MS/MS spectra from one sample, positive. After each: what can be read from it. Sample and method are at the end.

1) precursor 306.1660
[60.045,7][C2H6NO+] [70.065,2] [72.081,4] [74.060,2] [81.034,2] [84.081,6][C5H10N+] [86.096,32][C5H12N+] [87.055,9][C3H7N2O+] [97.028,3] [109.029,2] [110.071,2] [111.044,6][C6H7O2+] [116.071,4] [127.039,2] [128.107,3] [130.087,4] [131.082,4][C5H11N2O2+] [132.102,2] [136.062,5] [143.082,3] [150.058,4] [152.057,8] [159.076,3] [159.113,2] [161.092,3] [169.122,2] [173.129,100][C8H17N2O2+] [174.132,9] [189.087,2] [201.124,21][C9H17N2O3+] [207.113,2] [253.071,2] [253.118,4][C12H17N2O4+ loss of 2 H2O + NH3] [271.081,2] [272.113,2] [288.156,3]
Assignment: Likely formula C12H23N3O6 ([M+H]+, ion C12H24N3O6+). Class: Polypeptides. It comes off at 0.4 min.
Chance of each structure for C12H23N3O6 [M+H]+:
  Ser-Leu-Ser, CC(C)CC(NC(=O)C(N)CO)C(=O)NC(CO)C(=O)O (0.16)
  Ser-Ile-Ser, CCC(C)C(NC(=O)C(N)CO)C(=O)NC(CO)C(=O)O (0.04)
  something else (0.80)

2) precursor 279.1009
[56.050,16][C3H6N+] [61.011,7][C2H5S+] [70.065,17][C4H8N+] [72.081,11][C4H10N+] [81.034,12][C5H5O+] [84.044,31][C4H6NO+] [84.081,51][C5H10N+] [85.028,9][C4H5O2+] [86.096,28][C5H12N+] [97.029,13][C5H5O2+] [102.055,12][C4H8NO2+] [104.053,23][C4H10NS+] [113.060,7][C6H9O2+] [114.055,10][C5H8NO2+] [118.086,6][C5H12NO2+] [120.081,100][C8H10N+] [128.071,20][C6H10NO2+] [129.102,12][C6H13N2O+] [130.050,8][C5H8NO3+] [130.087,26][C6H12NO2+] [133.032,11][C5H9O2S+] [133.061,34][C4H9N2O3+] [143.071,7][C7H11O3+] [150.059,59][C5H12NO2S+] [151.123,8][C9H15N2+] [162.059,14][C6H12NO2S+] [167.082,51][C8H11N2O2+] [213.087,35][C9H13N2O4+ loss of CH6OS] [214.144,8] [215.085,10][C9H15N2O2S+ loss of CH2O2 + H2O] [225.124,9] [235.180,22] [260.150,10] [261.090,26][C10H17N2O4S+ loss of H2O] [262.129,12] [263.103,11]
Assignment: [M+H]+ of C10H18N2O5S; a weak lead is Glu-Met, CSCCC(NC(=O)C(N)CCC(=O)O)C(=O)O or something close to it. Class: Carboxylic acids and derivatives. It comes off at 0.4 min.
Chance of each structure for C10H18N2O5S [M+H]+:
  Glu-Met, CSCCC(NC(=O)C(N)CCC(=O)O)C(=O)O (0.53)
  something else (0.47)

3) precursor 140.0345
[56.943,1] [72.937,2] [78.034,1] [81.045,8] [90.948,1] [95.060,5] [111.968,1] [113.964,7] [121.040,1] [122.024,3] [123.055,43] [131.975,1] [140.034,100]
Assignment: Best ion formula, uncertain: C6H6NO3+. It comes off at 0.4 min.

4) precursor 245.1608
[60.056,4] [70.065,100][C4H8N+] [71.049,4] [72.081,11][C4H10N+] [84.044,3] [84.081,12][C5H10N+] [86.096,19][C5H12N+] [87.032,5] [88.039,3] [100.076,8][C5H10NO+] [112.087,5][C5H10N3+] [112.112,4] [113.071,6][C5H9N2O+] [114.092,6][C6H12NO+] [115.087,12][C5H11N2O+] [116.071,14][C5H10NO2+] [118.086,5][C5H12NO2+] [128.107,5][C7H14NO+] [129.102,5][C6H13N2O+] [130.087,4] [131.058,12] [142.123,3] [158.092,25][C6H12N3O2+ loss of C4H9NO] [175.108,3] [175.119,20][C6H15N4O2+ loss of C4H6O] [182.118,8] [183.113,4] [185.129,10][C9H17N2O2+ loss of CH4N2O] [186.113,21][C9H16NO3+ loss of CH5N3] [200.128,50] [201.132,3] [218.139,7] [228.123,16] [228.134,19][C10H18N3O3+ loss of NH3] [229.155,6] [245.161,93][C10H21N4O3+ (precursor)]
Assignment: [M+H]+ of C10H20N4O3; a weak lead is C4:0 N-Acyl Arginine, CCCC(=O)NC(CCCNC(=N)N)C(=O)O or something close to it. This structure is predicted, not taken from a compound database. Class: Carboxylic acids and derivatives. It comes off at 0.4 min.
Chance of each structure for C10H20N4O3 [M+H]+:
  C4:0 N-Acyl Arginine, CCCC(=O)NC(CCCNC(=N)N)C(=O)O (in silico) (0.75)
  something else (0.25)

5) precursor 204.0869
[57.034,6][C3H5O+] [60.045,1] [70.065,2] [72.081,1] [84.044,35][C4H6NO+] [84.081,4][C5H10N+] [85.048,1] [86.060,3] [86.096,10][C5H12N+] [87.100,1] [90.055,2] [98.060,2] [98.096,1] [102.055,22][C4H8NO2+] [112.051,1] [112.112,3] [114.055,1] [116.071,1] [126.055,1] [130.050,100][C5H8NO3+ loss of C3H6O2] [130.086,3] [131.053,6] [138.055,3] [140.071,5][C7H10NO2+ loss of CH2O2 + H2O] [142.050,1] [144.066,5][C6H10NO3+ loss of C2H4O2] [148.061,32][C5H10NO4+ loss of C3H4O] [149.064,2] [158.081,3] [158.118,20] [159.121,2] [168.066,2] [186.059,1] [186.076,7][C8H12NO4+ loss of H2O] [204.087,2][C8H14NO5+ (precursor)]
Assignment: [M+H]+ of C8H13NO5; a weak lead is 2-(propanoylamino)pentanedioic acid, CCC(=O)NC(CCC(=O)O)C(=O)O or something close to it. Class: Carboxylic acids and derivatives. It comes off at 0.5 min.
Chance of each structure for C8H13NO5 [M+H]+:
  2-(propanoylamino)pentanedioic acid, CCC(=O)NC(CCC(=O)O)C(=O)O (0.42)
  something else (0.58)

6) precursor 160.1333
[55.055,8][C4H7+] [56.943,3] [59.050,1] [60.081,26][C3H10N+] [70.065,5][C4H8N+ loss of C4H10O2] [72.081,1] [72.937,9] [83.049,5][C5H7O+ loss of C3H11NO] [84.960,3] [86.060,3][C4H8NO+ loss of C4H10O] [86.096,17][C5H12N+ loss of C3H6O2] [87.044,2] [87.100,1] [90.948,5] [97.969,2] [98.060,6][C5H8NO+ loss of C3H10O] [100.039,11] [100.076,8][C5H10NO+ loss of C3H8O] [101.060,40][C5H9O2+ loss of C3H9N] [102.063,2] [113.964,52] [114.091,2] [114.128,2][C7H16N+ loss of CH2O2] [115.039,3] [115.980,2] [128.034,5] [128.071,5] [130.087,2][C6H12NO2+ loss of C2H6] [131.974,13] [132.081,2] [138.034,2] [141.959,5] [142.086,10] [142.123,19][C8H16NO+ loss of H2O] [143.126,3] [160.133,100][C8H18NO2+ (precursor)]
Assignment: The ion is C8H18NO2+. It comes off at 0.5 min.

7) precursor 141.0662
[56.050,2] [56.943,10] [72.937,16] [74.953,1] [81.045,21][C4H5N2+ loss of C2H4O2] [90.948,9] [95.060,11][C5H7N2+ loss of CH2O2] [97.969,2] [98.060,1] [100.076,2] [113.964,51] [118.943,1] [123.055,100][C6H7N2O+ loss of H2O] [124.059,7] [124.076,1] [130.967,1] [131.974,8] [141.066,29][C6H9N2O2+ (precursor)]
Assignment: Best ion formula, uncertain: C6H9N2O2+. It comes off at 0.5 min.
Chance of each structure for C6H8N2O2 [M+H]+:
  imidazole propionate, O=C(O)CCc1c[nH]cn1 (0.33)
  something else (0.67)

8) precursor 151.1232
[56.050,3] [59.073,1] [68.982,3] [70.065,4][C4H8N+ loss of C5H7N] [72.081,5][C4H10N+ loss of C5H5N] [82.014,8] [83.015,1] [86.993,5] [89.060,3] [100.024,17] [101.025,2] [102.022,1] [104.053,1] [105.003,5] [105.056,1] [107.960,2] [110.009,11] [110.035,1] [110.060,2] [111.009,1] [118.035,2] [128.019,35] [129.020,4] [130.017,3] [134.097,100][C9H12N+ loss of NH3] [135.100,11] [146.030,2] [151.123,2][C9H15N2+ (precursor)]
Assignment: Best ion formula, uncertain: C9H15N2+. This spectrum alone may not be enough to confirm it. It comes off at 0.5 min.

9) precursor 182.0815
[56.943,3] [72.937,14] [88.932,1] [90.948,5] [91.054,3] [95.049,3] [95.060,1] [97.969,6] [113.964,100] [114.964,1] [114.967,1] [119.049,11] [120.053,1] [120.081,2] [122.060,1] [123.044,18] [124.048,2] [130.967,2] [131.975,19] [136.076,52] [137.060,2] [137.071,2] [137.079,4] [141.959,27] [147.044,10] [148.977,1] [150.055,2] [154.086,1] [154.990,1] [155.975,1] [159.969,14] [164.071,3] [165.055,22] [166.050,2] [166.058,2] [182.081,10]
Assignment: The ion is C9H12NO3+. Possibly formed in the source. Much of the strong signal is not assigned to this ion. It comes off at 0.5 min.

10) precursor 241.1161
[69.034,4][C4H5O+] [70.065,14][C4H8N+] [71.049,4][C4H7O+] [72.081,4][C4H10N+] [73.029,4][C3H5O2+] [81.034,6][C5H5O+] [83.060,42][C4H7N2+] [84.045,15][C4H6NO+] [84.081,12][C5H10N+] [86.097,17][C5H12N+] [99.044,9][C5H7O2+] [100.076,4][C5H10NO+] [110.071,36] [111.075,4] [117.055,17][C5H9O3+] [127.050,84][C5H7N2O2+] [128.032,58][C3H7NNaO3+] [129.066,6][C5H9N2O2+] [130.087,15][C6H12NO2+] [132.102,6][C6H14NO2+] [146.974,3] [156.077,27] [168.113,4] [177.102,4] [178.098,4] [180.066,4] [181.098,5][C9H13N2O2+ loss of H5NaO2] [194.118,7] [194.129,4] [195.113,4] [195.122,4] [196.145,18] [197.129,14] [224.092,6] [225.123,4] [241.116,100][C9H18N2NaO4+ (precursor)]
Assignment: Likely formula C9H18N2O4 ([M+Na]+, ion C9H18N2NaO4+). Class: Carboxylic acids and derivatives. It comes off at 0.5 min.

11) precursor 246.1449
[69.070,22][C5H9+] [70.029,4] [70.065,4][C4H8N+] [72.081,5][C4H10N+] [84.081,4][C5H10N+] [85.040,7][C3H5N2O+] [86.097,51][C5H12N+] [87.055,50][C3H7N2O+] [87.100,2] [96.081,3] [98.024,20][C4H4NO2+] [110.024,16][C5H4NO2+] [113.107,7][C6H13N2+] [115.075,4] [124.040,11][C6H6NO2+] [132.102,27][C6H14NO2+] [141.103,71][C7H13N2O+] [142.106,6] [143.118,16][C7H15N2O+] [155.118,11][C8H15N2O+ loss of C2H5NO3] [166.086,91][C9H12NO2+ loss of CH8N2O2] [167.090,8] [169.097,7][C8H13N2O2+ loss of C2H7NO2] [183.113,13][C9H15N2O2+ loss of CH5NO2] [187.108,54][C8H15N2O3+ loss of C2H5NO] [188.111,5] [200.140,30][C9H18N3O2+ loss of CH2O2] [201.143,3] [211.108,4] [212.092,100] [213.095,13] [228.134,4] [229.118,43][C10H17N2O4+ loss of NH3] [229.155,3] [230.122,5] [246.145,11][C10H20N3O4+ (precursor)]
Assignment: Likely formula C10H19N3O4 ([M+H]+, ion C10H20N3O4+). Class: Carboxylic acids and derivatives. It comes off at 0.5 min.
Chance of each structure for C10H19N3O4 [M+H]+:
  Asparaginyl-Isoleucine, CCC(C)C(NC(=O)C(N)CC(N)=O)C(=O)O (0.18)
  Asn-Leu, CC(C)CC(NC(=O)C(N)CC(N)=O)C(=O)O (0.04)
  something else (0.78)

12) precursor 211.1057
[69.070,4][C5H9+] [70.065,12][C4H8N+] [84.081,4][C5H10N+] [85.028,4][C4H5O2+] [86.096,4][C5H12N+] [87.044,12][C4H7O2+] [89.060,7][C4H9O2+] [91.039,3][C3H7O3+] [97.029,2][C5H5O2+] [98.021,45][C2H5NNaO2+] [98.060,3][C5H8NO+] [108.078,3][C5H11NNa+] [110.024,4][C5H4NO2+] [110.060,8][C6H8NO+] [116.071,3][C5H10NO2+ loss of C3H6NNaO] [120.081,3][C8H10N+ loss of H6NNaO3] [123.044,3][C7H7O2+ loss of CH9N2NaO] [124.040,3][C6H6NO2+ loss of C2H10NNaO] [124.076,3][C7H10NO+ loss of CH6NNaO2] [126.055,13][C6H8NO2+ loss of C2H8NNaO] [133.086,3][C6H13O3+ loss of C2H3N2Na] [151.087,3][C8H11N2O+ loss of H5NaO2] [152.071,6][C8H10NO2+ loss of H6NNaO] [164.070,3] [164.107,26] [165.110,5] [166.050,4] [166.087,7] [166.098,2] [167.082,4] [169.990,2] [193.098,4] [194.082,8] [195.077,5] [195.123,6] [211.106,100][C8H16N2NaO3+ (precursor)]
Assignment: Likely formula C8H16N2O3 ([M+Na]+, ion C8H16N2NaO3+). Class: Carboxylic acids and derivatives. A better scan would help confirm this. It comes off at 0.6 min.

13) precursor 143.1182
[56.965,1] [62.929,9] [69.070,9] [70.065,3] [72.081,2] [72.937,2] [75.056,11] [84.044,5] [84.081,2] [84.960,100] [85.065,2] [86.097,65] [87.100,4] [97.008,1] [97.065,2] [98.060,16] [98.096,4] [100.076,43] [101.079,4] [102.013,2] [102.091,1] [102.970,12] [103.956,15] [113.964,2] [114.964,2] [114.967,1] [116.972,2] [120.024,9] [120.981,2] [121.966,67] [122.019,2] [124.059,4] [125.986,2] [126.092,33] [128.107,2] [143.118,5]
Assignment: Best ion formula, uncertain: C7H15N2O+. Possibly formed in the source. Much of the strong signal is not assigned to this ion. It comes off at 0.6 min.

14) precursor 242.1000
[69.070,3][C5H9+] [70.065,1] [72.081,1] [83.060,12] [84.044,33][C4H6NO+] [84.081,3][C5H10N+] [86.097,44][C5H12N+] [87.100,1] [111.044,1] [112.037,10][C3H7NNaO2+] [121.065,1] [126.092,1] [127.050,1] [128.032,1] [129.066,16] [129.102,1] [132.102,24][C6H14NO2+] [133.106,1] [141.066,1] [150.103,1] [152.107,1] [153.052,8][C6H10NaO3+ loss of C3H7NO2] [154.056,1] [164.082,1] [169.134,2] [171.063,1] [194.079,1] [196.145,3] [197.129,39] [198.132,1] [210.088,1] [224.089,10][C9H15NNaO4+ loss of H2O] [225.093,1] [225.123,2] [225.160,2] [242.100,100][C9H17NNaO5+ (precursor)]
Assignment: [M+Na]+ of C9H17NO5; best candidate, uncertain: pantothenic acid, CC(C)(CO)C(O)C(=O)NCCC(=O)O. It comes off at 0.6 min.
Chance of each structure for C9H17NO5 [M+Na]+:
  pantothenic acid, CC(C)(CO)C(O)C(=O)NCCC(=O)O (0.60)
  something else (0.40)

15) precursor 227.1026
[70.065,100][C4H8N+] [71.069,4] [72.937,3] [84.044,24][C4H6NO+] [84.081,7][C5H10N+] [86.096,3] [87.044,1] [90.948,1] [96.044,1] [110.024,1] [110.060,1] [111.044,2] [113.964,9] [116.071,7][C5H10NO2+] [124.039,1] [130.087,12][C6H12NO2+ loss of C4H3NO2] [131.975,1] [136.076,1] [138.055,3] [139.039,12][C7H7O3+ loss of C3H8N2O] [141.102,3] [154.050,6][C7H8NO3+ loss of C3H7NO] [163.096,1] [166.086,3] [167.070,1] [168.029,1] [180.113,2] [181.097,51][C9H13N2O2+ loss of CH2O2] [181.134,4] [182.045,4][C8H8NO4+ loss of C2H7N] [182.101,4] [200.056,2] [209.092,82][C10H13N2O3+ loss of H2O] [210.096,9] [211.109,2] [227.102,8][C10H15N2O4+ (precursor)]
Assignment: [M+H]+ of C10H14N2O4; a weak lead is Cyclo(Pro-Glu), O=C(O)CCC1NC(=O)C2CCCN2C1=O or something close to it. Class: Carboxylic acids and derivatives. It comes off at 0.6 min.
Chance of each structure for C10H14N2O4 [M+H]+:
  Cyclo(Pro-Glu), O=C(O)CCC1NC(=O)C2CCCN2C1=O (0.61)
  CC(C(=O)O)N1CC(=O)N2CCCC2C1=O (0.04)
  something else (0.35)

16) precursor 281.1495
[55.055,3] [72.081,59][C4H10N+] [73.084,2] [91.054,3] [99.044,1] [110.071,2] [116.071,1] [118.086,2] [119.049,5][C8H7O+] [120.081,2] [121.065,2] [123.079,4] [136.076,100][C8H10NO+] [137.079,9] [151.048,3] [152.032,2] [165.055,3] [169.058,4] [182.081,8][C9H12NO3+ loss of C5H9NO] [183.085,1] [234.112,1] [235.144,3] [264.122,1] [281.149,7][C14H21N2O4+ (precursor)]
Assignment: [M+H]+ of C14H20N2O4; a weak lead is Val-Tyr, CC(C)C(N)C(=O)NC(Cc1ccc(O)cc1)C(=O)O or something close to it. Class: Carboxylic acids and derivatives. It comes off at 0.6 min.
Chance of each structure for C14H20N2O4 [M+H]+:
  Val-Tyr, CC(C)C(N)C(=O)NC(Cc1ccc(O)cc1)C(=O)O (0.22)
  Tyrosyl-Valine, CC(C)C(NC(=O)C(N)Cc1ccc(O)cc1)C(=O)O (0.05)
  something else (0.73)

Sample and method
Organism or sample type: Homo sapiens
MS platform: Q Exactive
Preparation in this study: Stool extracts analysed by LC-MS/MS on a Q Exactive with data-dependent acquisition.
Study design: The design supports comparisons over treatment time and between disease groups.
Clinical group: inflammatory bowel disease
Material: feces
Time: week 1
Title: Untargeted Metabolomics Samples UCSD
